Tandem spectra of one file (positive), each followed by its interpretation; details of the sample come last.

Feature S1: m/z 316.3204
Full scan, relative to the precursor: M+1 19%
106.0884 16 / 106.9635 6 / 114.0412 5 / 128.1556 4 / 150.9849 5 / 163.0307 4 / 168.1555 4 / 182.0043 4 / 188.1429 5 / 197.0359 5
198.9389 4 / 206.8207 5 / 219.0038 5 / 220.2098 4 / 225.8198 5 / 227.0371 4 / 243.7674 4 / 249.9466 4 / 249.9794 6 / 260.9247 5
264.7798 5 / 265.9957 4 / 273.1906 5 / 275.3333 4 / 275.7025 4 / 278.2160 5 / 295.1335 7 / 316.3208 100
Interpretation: Tentative composition C19H42NO2+. A better scan would help confirm this. Elutes at 464 s. Energy setting: 15.

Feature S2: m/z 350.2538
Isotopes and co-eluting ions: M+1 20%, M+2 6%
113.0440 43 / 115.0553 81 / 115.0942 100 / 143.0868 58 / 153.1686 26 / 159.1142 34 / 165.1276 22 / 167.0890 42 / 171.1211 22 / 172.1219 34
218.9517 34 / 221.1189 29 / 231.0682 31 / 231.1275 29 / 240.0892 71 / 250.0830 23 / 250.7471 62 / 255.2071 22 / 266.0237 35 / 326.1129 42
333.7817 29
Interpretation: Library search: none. Formula: undetermined. Low-mass fragments fit 143.0868 C11H11+, 115.0553 C9H7+. Elutes at 465 s. Energy setting: 15.

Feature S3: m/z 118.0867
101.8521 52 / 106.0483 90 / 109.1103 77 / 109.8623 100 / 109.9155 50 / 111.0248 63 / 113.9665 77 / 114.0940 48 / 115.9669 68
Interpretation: Tentative composition C5H12NO2+. Some main peaks are unassigned, so the spectrum may be mixed. The spectrum may be mixed. Elutes at 468 s. Energy setting: 15.

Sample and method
Instrument: Waters SYNAPT G2-S
